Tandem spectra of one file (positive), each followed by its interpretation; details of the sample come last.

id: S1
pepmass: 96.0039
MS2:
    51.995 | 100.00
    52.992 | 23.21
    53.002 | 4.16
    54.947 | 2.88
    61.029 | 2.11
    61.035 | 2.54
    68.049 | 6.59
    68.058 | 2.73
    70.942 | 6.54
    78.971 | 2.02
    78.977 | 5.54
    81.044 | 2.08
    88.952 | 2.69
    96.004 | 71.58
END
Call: Tentative composition CH4ClN2O+. What was isolated is the M+1 isotope of that ion. Estimated probability 0.61. RT = 2.2 min

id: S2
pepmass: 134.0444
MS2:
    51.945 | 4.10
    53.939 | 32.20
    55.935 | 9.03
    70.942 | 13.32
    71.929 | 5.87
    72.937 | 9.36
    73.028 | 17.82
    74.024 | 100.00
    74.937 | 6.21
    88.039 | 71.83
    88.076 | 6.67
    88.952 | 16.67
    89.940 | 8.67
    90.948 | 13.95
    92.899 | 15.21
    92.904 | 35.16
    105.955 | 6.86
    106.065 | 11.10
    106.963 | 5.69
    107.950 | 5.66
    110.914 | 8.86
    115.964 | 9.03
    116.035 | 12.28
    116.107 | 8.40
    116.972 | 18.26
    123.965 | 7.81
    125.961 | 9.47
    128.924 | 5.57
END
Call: [M+H]+ of C4H7NO4; best candidate, uncertain: Aspartic acid, NC(CC(=O)O)C(=O)O. Likely class: Carboxylic acids and derivatives. Estimated probability 0.53. RT = 2.2 min.
Candidates for C4H7NO4 [M+H]+, with the chance of each: Aspartic acid, NC(CC(=O)O)C(=O)O 0.53 | none of these 0.47
Peak formulas, by exact mass: 73.028: C3H5O2+ (CH3NO2 lost) | 74.024: C2H4NO2+ (C2H4O2 lost) | 88.039: C3H6NO2+ (CH2O2 lost) | 116.035: C4H6NO3+ (H2O lost)

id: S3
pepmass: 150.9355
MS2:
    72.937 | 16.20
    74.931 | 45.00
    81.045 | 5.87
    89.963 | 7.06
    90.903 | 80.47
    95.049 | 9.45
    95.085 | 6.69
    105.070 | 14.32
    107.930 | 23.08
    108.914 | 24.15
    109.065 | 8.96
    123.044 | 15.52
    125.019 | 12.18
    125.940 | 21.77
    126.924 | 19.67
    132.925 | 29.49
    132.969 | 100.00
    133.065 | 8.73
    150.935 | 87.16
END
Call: Reads as inorganic or metal-containing ion. Estimated probability 0.80. RT = 2.3 min

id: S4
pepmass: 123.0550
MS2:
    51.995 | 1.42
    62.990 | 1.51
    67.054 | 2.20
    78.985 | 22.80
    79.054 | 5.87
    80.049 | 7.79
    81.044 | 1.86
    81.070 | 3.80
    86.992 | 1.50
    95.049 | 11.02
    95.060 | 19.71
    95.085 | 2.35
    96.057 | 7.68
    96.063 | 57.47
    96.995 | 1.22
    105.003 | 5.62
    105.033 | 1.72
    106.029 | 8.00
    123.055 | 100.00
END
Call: The ion is C6H7N2O+. RT = 2.3 min

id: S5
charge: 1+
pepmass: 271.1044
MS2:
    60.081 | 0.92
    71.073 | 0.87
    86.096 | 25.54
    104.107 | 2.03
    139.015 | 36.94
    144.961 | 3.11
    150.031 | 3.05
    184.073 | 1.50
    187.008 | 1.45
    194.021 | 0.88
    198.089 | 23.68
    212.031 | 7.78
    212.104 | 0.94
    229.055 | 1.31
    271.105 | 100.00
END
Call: Mass differences fit C3H9N to 212.031. Small ions: 104.107 C5H14NO+, 86.096 C5H12N+. Ranked ion formulas (unconfirmed): C8H20N2O6P+, score 0.16. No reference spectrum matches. RT = 2.3 min

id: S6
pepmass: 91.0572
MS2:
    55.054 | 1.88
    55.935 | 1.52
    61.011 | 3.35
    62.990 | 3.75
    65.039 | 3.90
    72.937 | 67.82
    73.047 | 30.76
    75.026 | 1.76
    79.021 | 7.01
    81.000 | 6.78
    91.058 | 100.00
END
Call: Mass differences fit H2O to 73.047. Formula: undetermined. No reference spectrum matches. RT = 2.3 min

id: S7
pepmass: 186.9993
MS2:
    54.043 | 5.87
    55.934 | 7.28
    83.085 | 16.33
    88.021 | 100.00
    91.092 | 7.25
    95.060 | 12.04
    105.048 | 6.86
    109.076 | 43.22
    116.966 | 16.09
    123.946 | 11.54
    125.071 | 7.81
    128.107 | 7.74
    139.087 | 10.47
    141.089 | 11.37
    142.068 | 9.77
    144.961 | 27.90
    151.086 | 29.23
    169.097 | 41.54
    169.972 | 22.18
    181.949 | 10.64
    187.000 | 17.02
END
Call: Mass differences fit NH3 to 169.972. Formula: undetermined. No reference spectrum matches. RT = 2.3 min

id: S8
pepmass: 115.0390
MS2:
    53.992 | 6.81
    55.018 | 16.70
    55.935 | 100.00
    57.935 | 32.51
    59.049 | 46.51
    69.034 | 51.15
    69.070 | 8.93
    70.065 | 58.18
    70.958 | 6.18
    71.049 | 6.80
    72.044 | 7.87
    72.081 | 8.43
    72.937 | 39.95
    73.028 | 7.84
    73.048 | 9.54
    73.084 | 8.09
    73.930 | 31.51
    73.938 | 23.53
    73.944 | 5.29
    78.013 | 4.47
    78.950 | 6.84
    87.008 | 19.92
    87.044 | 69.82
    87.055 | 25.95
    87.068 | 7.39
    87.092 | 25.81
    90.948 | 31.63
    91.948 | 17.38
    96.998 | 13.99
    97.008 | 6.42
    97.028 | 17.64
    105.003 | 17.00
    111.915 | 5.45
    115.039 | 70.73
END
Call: Mass differences fit H2O to 97.028, CO to 87.044, C2H4 to 87.008, CH2O2 to 69.034. Small ions: 97.028 C5H5O2+, 87.044 C4H7O2+, 87.008 C3H3O3+, 73.028 C3H5O2+, 71.049 C4H7O+, 69.034 C4H5O+, 59.049 C3H7O+, 55.018 C3H3O+. Formula: undetermined. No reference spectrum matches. RT = 2.3 min

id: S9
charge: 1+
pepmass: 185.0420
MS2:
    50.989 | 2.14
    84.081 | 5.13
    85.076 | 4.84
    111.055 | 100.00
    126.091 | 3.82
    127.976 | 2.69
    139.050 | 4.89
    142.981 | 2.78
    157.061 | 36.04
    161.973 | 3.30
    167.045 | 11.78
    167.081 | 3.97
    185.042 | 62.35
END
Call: Tentative composition C6H10NaO5+. This scan alone may not settle the call. RT = 2.3 min

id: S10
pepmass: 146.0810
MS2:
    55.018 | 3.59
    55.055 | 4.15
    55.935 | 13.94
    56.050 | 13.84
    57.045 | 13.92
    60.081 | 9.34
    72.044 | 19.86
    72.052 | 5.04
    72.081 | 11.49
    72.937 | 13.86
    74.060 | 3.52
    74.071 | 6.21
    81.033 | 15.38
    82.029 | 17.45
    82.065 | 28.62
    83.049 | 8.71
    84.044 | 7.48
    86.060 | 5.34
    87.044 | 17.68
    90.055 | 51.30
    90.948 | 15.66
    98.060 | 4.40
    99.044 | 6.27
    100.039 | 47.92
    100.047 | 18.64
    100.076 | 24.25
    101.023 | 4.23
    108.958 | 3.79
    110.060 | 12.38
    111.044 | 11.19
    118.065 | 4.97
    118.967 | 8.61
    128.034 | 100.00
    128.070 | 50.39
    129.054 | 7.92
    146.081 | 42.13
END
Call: Ion C6H12NO3+, likely [M+H]+ of C6H11NO3; structure open. Estimated probability 0.85. RT = 2.4 min.
Peak formulas, by exact mass: 55.055: C4H7+ (C2H5NO3 lost) | 56.050: C3H6N+ (C3H6O3 lost) | 60.081: C3H10N+ (C3H2O3 lost) | 72.044: C3H6NO+ (C3H6O2 lost) | 72.081: C4H10N+ (C2H2O3 lost) | 81.033: C5H5O+ (CH7NO2 lost) | 82.029: C4H4NO+ (C2H8O2 lost) | 82.065: C5H8N+ (CH2O2 + H2O lost) | 83.049: C5H7O+ (CH5NO2 lost) | 84.044: C4H6NO+ (C2H6O2 lost) | 86.060: C4H8NO+ (C2H4O2 lost) | 87.044: C4H7O2+ (C2H5NO lost) | 90.055: C3H8NO2+ (C3H4O lost) | 98.060: C5H8NO+ (CH4O2 lost) | 99.044: C5H7O2+ (CH5NO lost) | 100.039: C4H6NO2+ (C2H6O lost) | 100.076: C5H10NO+ (CH2O2 lost) | 101.023: C4H5O3+ (C2H7N lost) | 110.060: C6H8NO+ (2 H2O lost) | 111.044: C6H7O2+ (H2O + NH3 lost) | 128.070: C6H10NO2+ (H2O lost) | 129.054: C6H9O3+ (NH3 lost) | 146.081: C6H12NO3+ (precursor)

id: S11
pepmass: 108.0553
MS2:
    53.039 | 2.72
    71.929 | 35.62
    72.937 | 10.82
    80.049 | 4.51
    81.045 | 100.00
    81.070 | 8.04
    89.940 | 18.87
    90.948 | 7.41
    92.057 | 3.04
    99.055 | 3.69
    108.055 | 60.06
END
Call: Ion C5H6N3+, likely [M+H]+ of C5H5N3; structure open. Estimated probability 0.89. RT = 2.4 min.
Candidates for C5H5N3 [M+H]+, with the chance of each: 2-(1H-pyrazol-5-yl)acetonitrile, N#CCc1ccn[nH]1 0.07 | 2-(1H-imidazol-5-yl)acetonitrile, N#CCc1cnc[nH]1 0.07 | none of these 0.86
Peak formulas, by exact mass: 81.045: C4H5N2+ (HCN lost) | 108.055: C5H6N3+ (precursor)

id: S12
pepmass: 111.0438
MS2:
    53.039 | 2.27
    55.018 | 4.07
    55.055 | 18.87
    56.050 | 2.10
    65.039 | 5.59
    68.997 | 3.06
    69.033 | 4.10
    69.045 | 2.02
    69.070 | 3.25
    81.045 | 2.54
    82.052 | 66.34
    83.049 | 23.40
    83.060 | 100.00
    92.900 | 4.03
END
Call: Tentative composition C6H7O2+. RT = 2.4 min

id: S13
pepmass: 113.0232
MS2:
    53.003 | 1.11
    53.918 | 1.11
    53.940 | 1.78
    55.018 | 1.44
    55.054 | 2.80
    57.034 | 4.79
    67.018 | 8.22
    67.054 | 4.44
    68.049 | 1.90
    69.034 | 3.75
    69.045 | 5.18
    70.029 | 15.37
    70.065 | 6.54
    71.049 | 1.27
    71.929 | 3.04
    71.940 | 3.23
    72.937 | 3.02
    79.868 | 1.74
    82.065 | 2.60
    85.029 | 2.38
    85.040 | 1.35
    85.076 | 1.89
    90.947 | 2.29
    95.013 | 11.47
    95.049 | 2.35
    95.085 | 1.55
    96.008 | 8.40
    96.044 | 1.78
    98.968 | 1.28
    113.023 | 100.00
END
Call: Mass differences fit H2O to 95.013, CO to 85.029, CO2 to 69.034, CH2O2 to 67.018. Small ions: 95.013 C5H3O2+, 85.029 C4H5O2+, 69.034 C4H5O+, 67.018 C4H3O+, 57.034 C3H5O+, 55.018 C3H3O+. Formula: undetermined. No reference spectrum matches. RT = 2.4 min

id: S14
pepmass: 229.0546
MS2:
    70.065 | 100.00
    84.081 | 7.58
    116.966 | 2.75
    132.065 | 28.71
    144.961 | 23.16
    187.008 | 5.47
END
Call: Formula: undetermined. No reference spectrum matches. RT = 2.4 min

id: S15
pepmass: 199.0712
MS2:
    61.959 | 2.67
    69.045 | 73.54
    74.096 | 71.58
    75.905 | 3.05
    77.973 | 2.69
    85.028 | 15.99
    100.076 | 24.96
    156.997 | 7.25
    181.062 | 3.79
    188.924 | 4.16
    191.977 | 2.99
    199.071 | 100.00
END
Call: Ion C8H11N2O4+, likely [M+H]+ of C8H10N2O4; structure open. Estimated probability 0.82. RT = 2.4 min.
Candidates for C8H10N2O4 [M+H]+, with the chance of each: 3-imidazol-1-ylpentanedioic acid, O=C(O)CC(CC(=O)O)n1ccnc1 0.27 | none of these 0.73
Peak formulas, by exact mass: 69.045: C3H5N2+ | 85.028: C4H5O2+ | 100.076: C5H10NO+ (C3HNO3 lost) | 199.071: C8H11N2O4+ (precursor)

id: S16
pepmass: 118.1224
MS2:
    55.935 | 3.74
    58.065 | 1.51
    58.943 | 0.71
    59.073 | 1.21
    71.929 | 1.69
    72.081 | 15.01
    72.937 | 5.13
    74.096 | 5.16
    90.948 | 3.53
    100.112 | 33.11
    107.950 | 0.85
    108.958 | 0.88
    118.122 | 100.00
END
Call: Likely N,N-Diethylethanolamine, CCN(CC)CCO (C6H15NO, [M+H]+). Likely class: Organonitrogen compounds. Estimated probability 0.71. RT = 2.4 min.
Candidates for C6H15NO [M+H]+, with the chance of each: N,N-Diethylethanolamine, CCN(CC)CCO 0.71 | none of these 0.29
Peak formulas, by exact mass: 58.065: C3H8N+ (C3H8O lost) | 72.081: C4H10N+ (C2H6O lost) | 74.096: C4H12N+ (C2H4O lost) | 100.112: C6H14N+ (H2O lost) | 118.122: C6H16NO+ (precursor)

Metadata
Sample origin: Homo sapiens
Preparation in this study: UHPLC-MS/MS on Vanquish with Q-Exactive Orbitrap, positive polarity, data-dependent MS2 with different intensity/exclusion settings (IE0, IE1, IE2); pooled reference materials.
This injection: method: LC-MS/MS positive, data-dependent MS2 setting IE2; material: cord serum
Project: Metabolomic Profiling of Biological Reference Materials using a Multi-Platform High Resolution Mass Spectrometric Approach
